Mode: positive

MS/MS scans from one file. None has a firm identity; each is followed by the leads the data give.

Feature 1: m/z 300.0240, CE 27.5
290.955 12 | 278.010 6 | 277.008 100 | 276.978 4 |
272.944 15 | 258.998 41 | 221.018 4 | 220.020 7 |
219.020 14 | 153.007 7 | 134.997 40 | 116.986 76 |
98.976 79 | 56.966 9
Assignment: Probably not a sample metabolite as such: calcium adduct ion, CaC6H14NO10+. Estimated probability 0.62.

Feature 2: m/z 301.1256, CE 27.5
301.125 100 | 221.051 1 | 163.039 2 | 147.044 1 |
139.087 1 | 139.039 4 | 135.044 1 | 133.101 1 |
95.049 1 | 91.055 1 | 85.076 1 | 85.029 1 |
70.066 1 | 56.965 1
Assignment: Fragments with one fitting formula: 139.087 C7H11N2O+, 133.101 C10H13+, 95.049 C6H7O+, 91.055 C7H7+, 85.076 C4H9N2+, 85.029 C4H5O2+, 70.066 C4H8N+. Often a marker: 91.055 (benzyl or tropylium), 70.066 (proline immonium); isomers are possible.

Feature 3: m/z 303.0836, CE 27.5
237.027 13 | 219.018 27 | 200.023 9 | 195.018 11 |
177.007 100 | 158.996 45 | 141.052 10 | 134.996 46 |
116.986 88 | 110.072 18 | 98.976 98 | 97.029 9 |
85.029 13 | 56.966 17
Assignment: Fragments with one fitting formula: 110.072 C5H8N3+, 97.029 C5H5O2+, 85.029 C4H5O2+. Often a marker: 110.072 (histidine immonium); isomers are possible.

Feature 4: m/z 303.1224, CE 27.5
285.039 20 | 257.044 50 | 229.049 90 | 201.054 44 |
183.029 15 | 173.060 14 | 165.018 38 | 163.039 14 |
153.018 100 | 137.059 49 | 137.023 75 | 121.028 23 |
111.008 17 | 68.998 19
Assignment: Likely formula C17H18O5 ([M+H]+, ion C17H19O5+). Estimated probability 0.70.
Annotated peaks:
  229.049 = C13H9O4+ (C4H10O lost)
  201.054 = C12H9O3+ (C5H10O2 lost)
  183.029 = C8H7O5+ (C9H12 lost)
  173.060 = C11H9O2+ (C6H10O3 lost)
  165.018 = C8H5O4+ (C9H14O lost)
  163.039 = C9H7O3+ (C8H12O2 lost)
  153.018 = C7H5O4+ (C10H14O lost)
  137.059 = C8H9O2+ (C9H10O3 lost)
  137.023 = C7H5O3+ (C10H14O2 lost)
  121.028 = C7H5O2+ (C10H14O3 lost)
  111.008 = C5H3O3+ (C12H16O2 lost)
  68.998 = C3HO2+

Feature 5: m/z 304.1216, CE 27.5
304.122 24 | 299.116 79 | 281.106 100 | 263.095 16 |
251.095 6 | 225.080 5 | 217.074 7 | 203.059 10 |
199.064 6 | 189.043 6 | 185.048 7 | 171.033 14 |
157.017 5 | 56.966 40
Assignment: Probably not a sample metabolite as such: calcium adduct ion, CaC15H22NO3+. Estimated probability 0.71.

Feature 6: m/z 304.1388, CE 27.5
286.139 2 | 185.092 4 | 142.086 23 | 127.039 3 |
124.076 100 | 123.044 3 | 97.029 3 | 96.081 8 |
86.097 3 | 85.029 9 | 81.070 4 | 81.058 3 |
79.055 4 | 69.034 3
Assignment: Likely formula C13H21NO7 ([M+H]+, ion C13H22NO7+). Estimated probability 0.75.
Annotated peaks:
  142.086 = C7H12NO2+ (C6H10O5 lost)
  124.076 = C7H10NO+ (C6H12O6 lost)
  96.081 = C6H10N+
  85.029 = C4H5O2+
  81.070 = C6H9+
  79.055 = C6H7+

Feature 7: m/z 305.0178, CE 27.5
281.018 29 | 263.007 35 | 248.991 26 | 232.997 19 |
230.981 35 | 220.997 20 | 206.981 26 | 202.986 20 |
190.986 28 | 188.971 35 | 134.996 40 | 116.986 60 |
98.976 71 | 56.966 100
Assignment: Probably not a sample metabolite as such: calcium adduct ion, CaC9H13O9+. Estimated probability 0.79.

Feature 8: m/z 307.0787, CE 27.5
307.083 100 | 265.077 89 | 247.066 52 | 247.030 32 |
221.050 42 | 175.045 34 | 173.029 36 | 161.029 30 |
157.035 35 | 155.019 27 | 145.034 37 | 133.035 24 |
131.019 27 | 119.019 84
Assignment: Unknown.

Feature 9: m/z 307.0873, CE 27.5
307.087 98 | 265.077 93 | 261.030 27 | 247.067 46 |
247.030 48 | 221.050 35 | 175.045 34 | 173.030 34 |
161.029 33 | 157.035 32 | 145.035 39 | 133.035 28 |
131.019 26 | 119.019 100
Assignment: Mass differences fit C2H2O to 265.077, C2H4O2 to 247.067, C5H8O4 to 175.045, C6H10O5 to 145.035.

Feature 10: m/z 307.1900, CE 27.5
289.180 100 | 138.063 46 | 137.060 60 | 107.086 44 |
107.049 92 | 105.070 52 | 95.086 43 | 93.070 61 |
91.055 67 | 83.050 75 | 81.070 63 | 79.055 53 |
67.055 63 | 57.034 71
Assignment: A weak lead: FA 18:5;O2, C18H26O4, [M+H]+. Estimated probability 0.50.
Annotated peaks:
  289.180 = C18H25O3+ (H2O lost)
  137.060 = C8H9O2+ (C10H18O2 lost)
  107.086 = C8H11+
  107.049 = C7H7O+
  105.070 = C8H9+
  95.086 = C7H11+
  93.070 = C7H9+
  91.055 = C7H7+
  83.050 = C5H7O+
  81.070 = C6H9+
  79.055 = C6H7+
  67.055 = C5H7+
  57.034 = C3H5O+

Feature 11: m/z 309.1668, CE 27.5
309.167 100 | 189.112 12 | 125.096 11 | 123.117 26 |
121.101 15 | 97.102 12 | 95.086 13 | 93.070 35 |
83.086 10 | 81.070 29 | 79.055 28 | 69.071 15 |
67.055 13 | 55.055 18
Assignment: Ion formula probably C15H26NaO5+. Estimated probability 0.59.
Annotated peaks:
  309.167 = C15H26NaO5+ precursor
  189.112 = C9H17O4+ (C6H9NaO lost)
  125.096 = C8H13O+ (C7H13NaO4 lost)
  123.117 = C9H15+ (C6H11NaO5 lost)
  121.101 = C9H13+ (C6H13NaO5 lost)
  97.102 = C7H13+
  95.086 = C7H11+
  93.070 = C7H9+
  83.086 = C6H11+
  81.070 = C6H9+
  79.055 = C6H7+
  69.071 = C5H9+
  67.055 = C5H7+
  55.055 = C4H7+

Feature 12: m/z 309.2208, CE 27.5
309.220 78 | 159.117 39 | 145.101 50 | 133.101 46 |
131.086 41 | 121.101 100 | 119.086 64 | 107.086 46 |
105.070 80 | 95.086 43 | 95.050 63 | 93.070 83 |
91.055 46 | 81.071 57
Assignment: Tentative formulas, best first: C22H29O+ (score 0.85, explains 82%). Assuming C22H29O+: fragments: 159.117 C12H15+, 145.101 C11H13+, 133.101 C10H13+, 131.086 C10H11+, 121.101 C9H13+, 119.086 C9H11+, 107.086 C8H11+, 105.070 C8H9+, 95.086 C7H11+, 95.050 C6H7O+, 93.070 C7H9+, 91.055 C7H7+, 81.071 C6H9+.

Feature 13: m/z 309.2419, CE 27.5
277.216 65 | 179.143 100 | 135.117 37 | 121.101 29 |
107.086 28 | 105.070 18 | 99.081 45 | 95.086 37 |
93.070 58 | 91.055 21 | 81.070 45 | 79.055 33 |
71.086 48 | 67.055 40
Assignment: A weak lead: FA 18:3;O methyl ester, C19H32O3, [M+H]+. Estimated probability 0.65.
Annotated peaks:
  277.216 = C18H29O2+ (CH4O lost)
  179.143 = C12H19O+ (C7H14O2 lost)
  135.117 = C10H15+ (C9H18O3 lost)
  121.101 = C9H13+ (C10H20O3 lost)
  107.086 = C8H11+
  105.070 = C8H9+
  99.081 = C6H11O+
  95.086 = C7H11+
  93.070 = C7H9+
  91.055 = C7H7+
  81.070 = C6H9+
  79.055 = C6H7+
  71.086 = C5H11+
  67.055 = C5H7+

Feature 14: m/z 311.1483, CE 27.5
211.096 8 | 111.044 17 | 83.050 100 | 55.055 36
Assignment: Ion formula probably C16H23O6+. Estimated probability 0.85.
Chance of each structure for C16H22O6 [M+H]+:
  bis(2-methylbut-2-enoyl) hexanedioate, CC=C(C)C(=O)OC(=O)CCCCC(=O)OC(=O)C(C)=CC: 21%
  CC=C(C)C(=O)OC1COC2C(OC(=O)C(C)=CC)COC12: 7%
  bis(2-methylidenebutanoyloxy)methyl 2-methylidenebutanoate, C=C(CC)C(=O)OC(OC(=O)C(=C)CC)OC(=O)C(=C)CC: 5%
  other: 67%
Annotated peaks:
  211.096 = C11H15O4+ (C5H8O2 lost)
  111.044 = C6H7O2+
  83.050 = C5H7O+
  55.055 = C4H7+

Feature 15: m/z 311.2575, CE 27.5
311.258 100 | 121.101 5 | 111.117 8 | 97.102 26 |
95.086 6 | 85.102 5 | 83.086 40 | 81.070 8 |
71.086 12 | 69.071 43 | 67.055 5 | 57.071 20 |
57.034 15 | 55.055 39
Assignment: A weak lead: MG 16:1, C19H36O4, [M+H-H2O]+. Estimated probability 0.52.
Annotated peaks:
  311.258 = C19H35O3+ precursor
  121.101 = C9H13+ (C10H22O3 lost)
  111.117 = C8H15+
  97.102 = C7H13+
  95.086 = C7H11+
  85.102 = C6H13+
  83.086 = C6H11+
  81.070 = C6H9+
  71.086 = C5H11+
  69.071 = C5H9+
  67.055 = C5H7+
  57.071 = C4H9+
  57.034 = C3H5O+
  55.055 = C4H7+

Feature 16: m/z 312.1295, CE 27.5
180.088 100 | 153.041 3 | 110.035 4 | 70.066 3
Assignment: Likely N2,N2-Dimethylguanosine, CN(C)c1nc2c(ncn2C2OC(CO)C(O)C2O)c(=O)[nH]1 (C12H17N5O5, [M+H]+). Class: Purine nucleosides. Estimated probability 0.86.
Chance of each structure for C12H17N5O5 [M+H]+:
  N2,N2-Dimethylguanosine, CN(C)c1nc2c(ncn2C2OC(CO)C(O)C2O)c(=O)[nH]1: 86%
  other: 14%
Annotated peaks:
  180.088 = C7H10N5O+ (C5H8O4 lost)

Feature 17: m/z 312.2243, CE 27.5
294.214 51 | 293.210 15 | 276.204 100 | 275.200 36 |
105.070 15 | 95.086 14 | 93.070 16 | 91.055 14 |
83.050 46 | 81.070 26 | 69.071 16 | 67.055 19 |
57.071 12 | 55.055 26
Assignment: Mass differences fit H2O to 294.214, 2 H2O to 276.204. Fragments with one fitting formula: 105.070 C8H9+, 95.086 C7H11+, 93.070 C7H9+, 91.055 C7H7+, 83.050 C5H7O+, 81.070 C6H9+.

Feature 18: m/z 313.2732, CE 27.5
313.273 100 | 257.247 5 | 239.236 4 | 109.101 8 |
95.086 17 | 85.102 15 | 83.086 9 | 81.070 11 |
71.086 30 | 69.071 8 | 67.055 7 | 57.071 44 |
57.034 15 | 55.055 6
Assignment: Probably MG 16:0, C19H38O4, as [M+H-H2O]+. Estimated probability 0.84.
Annotated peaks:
  313.273 = C19H37O3+ precursor
  257.247 = C16H33O2+ (C3H4O lost)
  239.236 = C16H31O+ (C3H6O2 lost)
  109.101 = C8H13+
  95.086 = C7H11+
  85.102 = C6H13+
  83.086 = C6H11+
  81.070 = C6H9+
  71.086 = C5H11+
  69.071 = C5H9+
  67.055 = C5H7+
  57.071 = C4H9+
  57.034 = C3H5O+
  55.055 = C4H7+

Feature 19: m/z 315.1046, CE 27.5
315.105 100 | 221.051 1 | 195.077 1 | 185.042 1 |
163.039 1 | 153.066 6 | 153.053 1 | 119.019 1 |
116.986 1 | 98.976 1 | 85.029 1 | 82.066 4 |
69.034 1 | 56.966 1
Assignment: Tentative formulas, best first: C10H15N6O6+ (score 0.31, explains 64%). Fragments with one fitting formula: 153.066 C7H9N2O2+, 85.029 C4H5O2+, 82.066 C5H8N+.

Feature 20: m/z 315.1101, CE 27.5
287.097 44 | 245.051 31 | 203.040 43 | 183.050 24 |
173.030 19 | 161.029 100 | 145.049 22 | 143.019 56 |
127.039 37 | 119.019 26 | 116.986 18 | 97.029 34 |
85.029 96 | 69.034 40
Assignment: Ion formula probably C11H23O8S+. Estimated probability 0.70.
Annotated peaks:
  183.050 = C5H11O7+ (C6H12OS lost)
  173.030 = C3H9O8+ (C8H14S lost)
  145.049 = C6H9O4+ (C5H14O4S lost)
  143.019 = C2H7O7+ (C9H16OS lost)
  127.039 = C6H7O3+ (C5H16O5S lost)
  97.029 = C5H5O2+
  85.029 = C4H5O2+
  69.034 = C4H5O+

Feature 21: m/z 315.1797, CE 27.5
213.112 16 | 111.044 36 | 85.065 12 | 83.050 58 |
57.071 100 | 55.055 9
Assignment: Likely formula C16H26O6 ([M+H]+, ion C16H27O6+). Estimated probability 0.71.
Chance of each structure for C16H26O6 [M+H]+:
  CC(C)(C)C(=O)OCC1OC=CC(O)C1OC(=O)C(C)(C)C: 7%
  CC(C)CC(=O)OC1COC2C(OC(=O)CC(C)C)COC12: 6%
  CCC(C)C(=O)OC1COC2C(OC(=O)C(C)CC)COC12 (in silico): 4%
  CC(C)(C)C(=O)OC(C=O)CCC(C=O)OC(=O)C(C)(C)C: 4%
  other: 79%
Annotated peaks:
  213.112 = C11H17O4+ (C5H10O2 lost)
  111.044 = C6H7O2+
  85.065 = C5H9O+
  83.050 = C5H7O+
  57.071 = C4H9+
  55.055 = C4H7+

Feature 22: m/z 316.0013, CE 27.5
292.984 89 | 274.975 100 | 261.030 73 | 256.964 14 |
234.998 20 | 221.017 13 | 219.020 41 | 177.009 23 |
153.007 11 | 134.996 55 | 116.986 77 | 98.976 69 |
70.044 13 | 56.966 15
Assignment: Reads as inorganic or metal-containing ion. Estimated probability 0.80.

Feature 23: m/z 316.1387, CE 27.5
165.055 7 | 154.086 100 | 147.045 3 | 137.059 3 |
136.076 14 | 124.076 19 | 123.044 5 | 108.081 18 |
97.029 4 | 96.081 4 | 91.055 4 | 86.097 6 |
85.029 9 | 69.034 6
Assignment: Likely formula C14H21NO7 ([M+H]+, ion C14H22NO7+). Class: Organooxygen compounds. Estimated probability 0.76.
Annotated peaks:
  165.055 = C9H9O3+ (C5H13NO4 lost)
  154.086 = C8H12NO2+ (C6H10O5 lost)
  136.076 = C8H10NO+ (C6H12O6 lost)
  124.076 = C7H10NO+ (C7H12O6 lost)
  123.044 = C7H7O2+ (C7H15NO5 lost)
  108.081 = C7H10N+
  96.081 = C6H10N+
  86.097 = C5H12N+
  85.029 = C4H5O2+
  69.034 = C4H5O+

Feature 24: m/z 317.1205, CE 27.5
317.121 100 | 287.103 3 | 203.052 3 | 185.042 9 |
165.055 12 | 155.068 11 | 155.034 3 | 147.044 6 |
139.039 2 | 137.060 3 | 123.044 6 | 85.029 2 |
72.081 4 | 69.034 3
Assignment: Mass differences fit C6H10O5 to 155.068. Fragments with one fitting formula: 139.039 C7H7O3+, 137.060 C8H9O2+, 123.044 C7H7O2+, 85.029 C4H5O2+.

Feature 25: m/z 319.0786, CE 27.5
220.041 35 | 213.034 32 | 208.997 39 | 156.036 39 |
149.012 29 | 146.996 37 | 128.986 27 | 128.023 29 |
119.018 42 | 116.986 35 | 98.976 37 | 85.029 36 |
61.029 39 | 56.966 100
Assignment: Not annotated.

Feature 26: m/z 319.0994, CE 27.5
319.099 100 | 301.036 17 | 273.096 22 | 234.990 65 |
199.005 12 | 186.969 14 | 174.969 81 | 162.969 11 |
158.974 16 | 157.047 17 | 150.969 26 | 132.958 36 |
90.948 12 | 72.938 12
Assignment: Likely formula C11H20O9 ([M+Na]+, ion C11H20NaO9+). Much of the strong signal is not assigned to this ion.

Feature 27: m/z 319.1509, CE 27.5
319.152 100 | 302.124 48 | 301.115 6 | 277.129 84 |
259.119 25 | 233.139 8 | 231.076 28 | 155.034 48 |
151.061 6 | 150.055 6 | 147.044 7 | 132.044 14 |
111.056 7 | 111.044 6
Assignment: Mass differences fit NH3 to 302.124. Fragments with one fitting formula: 151.061 C6H7N4O+, 111.056 C5H7N2O+, 111.044 C6H7O2+.

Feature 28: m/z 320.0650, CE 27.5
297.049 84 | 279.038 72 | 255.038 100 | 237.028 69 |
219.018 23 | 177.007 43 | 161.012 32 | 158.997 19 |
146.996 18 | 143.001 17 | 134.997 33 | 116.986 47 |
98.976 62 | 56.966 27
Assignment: Probably not a sample metabolite as such: calcium adduct ion, CaC10H18NO8+. Estimated probability 0.56.

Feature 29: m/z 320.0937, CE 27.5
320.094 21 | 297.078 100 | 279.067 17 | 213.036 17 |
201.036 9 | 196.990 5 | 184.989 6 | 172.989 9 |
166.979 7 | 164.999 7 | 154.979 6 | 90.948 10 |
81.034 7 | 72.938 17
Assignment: Probably not a sample metabolite as such: iron adduct ion, FeC15H22NO3+. Estimated probability 0.88.
